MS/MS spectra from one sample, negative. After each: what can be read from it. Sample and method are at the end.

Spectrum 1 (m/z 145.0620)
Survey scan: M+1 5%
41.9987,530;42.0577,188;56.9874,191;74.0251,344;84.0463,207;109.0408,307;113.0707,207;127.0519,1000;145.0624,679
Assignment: [M-H]- of C5H10N2O3, probably Glutamine, NC(=O)CCC(N)C(=O)O. Estimated probability 0.88. Eluted at 9.9 min. Collision energy 77.
Structure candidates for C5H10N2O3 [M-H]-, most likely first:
  Glutamine, NC(=O)CCC(N)C(=O)O, p=88%
  none of these, p=12%
Assigned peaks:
  145.0624 C5H9N2O3- (precursor)
  127.0519 C5H7N2O2- (loss of H2O)
  109.0408 C5H5N2O- (loss of 2 H2O)
  84.0463 C4H6NO- (loss of CH3NO2)
  74.0251 C2H4NO2- glycinate
  41.9987 CNO- cyanate

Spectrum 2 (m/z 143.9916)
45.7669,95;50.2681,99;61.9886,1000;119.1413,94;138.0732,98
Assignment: Reads as salt cluster ion (C2H3NO5Na-). A better scan would help confirm this. Estimated probability 0.95. Eluted at 9.9 min. Collision energy 77.

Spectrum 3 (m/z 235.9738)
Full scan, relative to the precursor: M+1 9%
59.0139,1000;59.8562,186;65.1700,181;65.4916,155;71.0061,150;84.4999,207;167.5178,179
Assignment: Likely inorganic or metal-containing ion. A better scan would help confirm this. Estimated probability 0.78. Eluted at 9.9 min. Collision energy 77.

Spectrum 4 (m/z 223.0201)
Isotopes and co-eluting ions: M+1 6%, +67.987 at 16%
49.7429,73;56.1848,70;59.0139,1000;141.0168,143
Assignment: Reads as salt cluster ion (C6H9O6Na2-). Estimated probability 0.97. Eluted at 9.9 min. Collision energy 77.

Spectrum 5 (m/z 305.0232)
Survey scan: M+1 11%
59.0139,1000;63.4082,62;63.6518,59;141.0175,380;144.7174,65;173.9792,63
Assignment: Reads as salt cluster ion (C8H12O8Na3-). A better scan would help confirm this. Estimated probability 0.95. Eluted at 9.9 min. Collision energy 77.

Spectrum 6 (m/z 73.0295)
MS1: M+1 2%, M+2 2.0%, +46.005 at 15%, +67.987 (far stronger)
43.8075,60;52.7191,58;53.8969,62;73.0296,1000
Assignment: Composition C3H5O2-; not identified further. A better scan would help confirm this. Eluted at 9.9 min. Collision energy 77.

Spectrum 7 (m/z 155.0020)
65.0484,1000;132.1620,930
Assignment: Best ion formula, uncertain: C3H7O5S-. A better scan would help confirm this. Eluted at 9.9 min. Collision energy 77.

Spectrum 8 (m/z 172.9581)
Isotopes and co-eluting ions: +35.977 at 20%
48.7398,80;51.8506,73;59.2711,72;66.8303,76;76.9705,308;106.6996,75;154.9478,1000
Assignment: Composition C2H5O5S2-; not identified further. A better scan would help confirm this. Estimated probability 0.93. Eluted at 9.9 min. Collision energy 77.
Assigned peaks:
  154.9478 C2H3O4S2- (loss of H2O)
  76.9705 CHO2S- (loss of CH4O3S)

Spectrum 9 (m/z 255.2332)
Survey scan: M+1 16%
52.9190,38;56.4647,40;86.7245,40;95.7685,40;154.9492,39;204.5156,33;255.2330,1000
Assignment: Composition C16H31O2-; not identified further. A better scan would help confirm this. Eluted at 9.9 min. Collision energy 77.

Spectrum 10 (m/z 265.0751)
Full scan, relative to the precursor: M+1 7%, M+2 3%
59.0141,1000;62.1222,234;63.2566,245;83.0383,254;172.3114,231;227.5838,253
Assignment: Best ion formula, uncertain: C10H17O6S-. A better scan would help confirm this. Some main peaks are unassigned, so the spectrum may be mixed. Eluted at 9.9 min. Collision energy 77.

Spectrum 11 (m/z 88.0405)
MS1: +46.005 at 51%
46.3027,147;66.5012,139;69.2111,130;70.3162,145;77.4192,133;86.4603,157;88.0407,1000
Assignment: Composition C3H6NO2-; not identified further. A better scan would help confirm this. Eluted at 9.9 min. Collision energy 77.

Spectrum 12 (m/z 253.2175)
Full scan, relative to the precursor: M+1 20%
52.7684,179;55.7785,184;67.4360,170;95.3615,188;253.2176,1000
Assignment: Composition C16H29O2-; not identified further. A better scan would help confirm this. Eluted at 9.9 min. Collision energy 77.

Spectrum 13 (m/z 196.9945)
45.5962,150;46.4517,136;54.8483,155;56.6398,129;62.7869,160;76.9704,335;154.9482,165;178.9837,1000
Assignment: Likely inorganic or metal-containing ion. A better scan would help confirm this. Estimated probability 0.78. Eluted at 9.9 min. Collision energy 77.

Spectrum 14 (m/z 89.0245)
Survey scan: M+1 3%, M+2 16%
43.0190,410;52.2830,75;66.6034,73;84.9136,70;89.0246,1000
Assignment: Composition C3H5O3-; not identified further. A better scan would help confirm this. Estimated probability 0.98. Eluted at 9.9 min. Collision energy 77.
Assigned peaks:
  89.0246 C3H5O3- (precursor)
  43.0190 C2H3O- (loss of CH2O2)

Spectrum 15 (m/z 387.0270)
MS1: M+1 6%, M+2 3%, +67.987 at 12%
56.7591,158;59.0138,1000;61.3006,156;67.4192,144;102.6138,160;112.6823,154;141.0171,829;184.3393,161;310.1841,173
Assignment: Reads as salt cluster ion (C10H15O10Na4-). A better scan would help confirm this. Estimated probability 0.82. Eluted at 9.9 min. Collision energy 77.

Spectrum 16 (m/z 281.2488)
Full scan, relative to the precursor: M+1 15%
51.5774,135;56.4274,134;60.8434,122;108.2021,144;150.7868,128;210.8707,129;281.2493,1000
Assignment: Composition C18H33O2-; not identified further. A better scan would help confirm this. Eluted at 9.9 min. Collision energy 77.

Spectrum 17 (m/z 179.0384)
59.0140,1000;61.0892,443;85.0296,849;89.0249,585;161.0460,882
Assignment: C6H11O4S-; most likely C6H12O4S as [M-H]-. No structure assigned. A better scan would help confirm this. Estimated probability 0.84. The spectrum may be mixed. Eluted at 9.9 min. Collision energy 77.
Structure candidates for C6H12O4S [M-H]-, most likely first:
  CC(O)(C=S)C(O)C(O)CO, p=12%
  3,4,5,6-tetrahydroxyhexane-2-thione, CC(=S)C(O)C(O)C(O)CO, p=5%
  5-(2-sulfanylethyl)oxolane-2,3,4-triol, OC1OC(CCS)C(O)C1O, p=3%
  none of these, p=80%
Assigned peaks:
  89.0249 C3H5O3- (loss of C3H6OS)
  85.0296 C4H5O2- (loss of C2H6O2S)
  59.0140 C2H3O2-

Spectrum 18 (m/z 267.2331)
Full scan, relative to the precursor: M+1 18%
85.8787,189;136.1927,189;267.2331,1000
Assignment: Best ion formula, uncertain: C17H31O2-. A better scan would help confirm this. Eluted at 9.9 min. Collision energy 77.

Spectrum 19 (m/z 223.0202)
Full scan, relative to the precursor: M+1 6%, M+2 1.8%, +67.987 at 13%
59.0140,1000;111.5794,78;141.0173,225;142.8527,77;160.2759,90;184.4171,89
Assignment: Reads as salt cluster ion (C6H9O6Na2-). A better scan would help confirm this. Estimated probability 0.95. Eluted at 9.9 min. Collision energy 77.

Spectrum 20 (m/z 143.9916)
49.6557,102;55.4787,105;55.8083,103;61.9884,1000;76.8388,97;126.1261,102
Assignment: Reads as salt cluster ion (C2H3NO5Na-). A better scan would help confirm this. Estimated probability 0.95. Eluted at 9.9 min. Collision energy 77.

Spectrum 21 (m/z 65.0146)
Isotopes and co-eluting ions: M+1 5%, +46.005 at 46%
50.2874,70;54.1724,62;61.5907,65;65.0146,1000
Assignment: Composition C3HN2-; not identified further. A better scan would help confirm this. Eluted at 9.9 min. Collision energy 77.

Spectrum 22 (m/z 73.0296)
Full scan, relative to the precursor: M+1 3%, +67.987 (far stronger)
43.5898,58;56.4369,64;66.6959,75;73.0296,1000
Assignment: Composition C3H5O2-; not identified further. A better scan would help confirm this. Eluted at 9.9 min. Collision energy 77.

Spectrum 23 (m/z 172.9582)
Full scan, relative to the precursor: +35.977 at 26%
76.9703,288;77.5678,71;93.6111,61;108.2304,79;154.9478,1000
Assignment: Composition C2H5O5S2-; not identified further. A better scan would help confirm this. Estimated probability 0.96. Eluted at 10.0 min. Collision energy 77.
Assigned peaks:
  154.9478 C2H3O4S2- (loss of H2O)
  76.9703 CHO2S- (loss of CH4O3S)

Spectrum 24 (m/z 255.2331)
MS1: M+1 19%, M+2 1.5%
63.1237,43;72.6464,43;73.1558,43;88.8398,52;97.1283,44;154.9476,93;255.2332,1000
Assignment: Composition C16H31O2-; not identified further. A better scan would help confirm this. Eluted at 10.0 min. Collision energy 77.

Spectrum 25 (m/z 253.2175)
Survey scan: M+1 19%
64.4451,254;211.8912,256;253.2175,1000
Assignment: Composition C16H29O2-; not identified further. A better scan would help confirm this. Eluted at 10.0 min. Collision energy 77.

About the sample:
Sample origin: Escherichia coli
MS platform: Thermo Orbitrap Exploris 240
Time: 4 h
Material: bacterial cell pellet
Dose: 4x MIC
Strain: clinical isolate
Title: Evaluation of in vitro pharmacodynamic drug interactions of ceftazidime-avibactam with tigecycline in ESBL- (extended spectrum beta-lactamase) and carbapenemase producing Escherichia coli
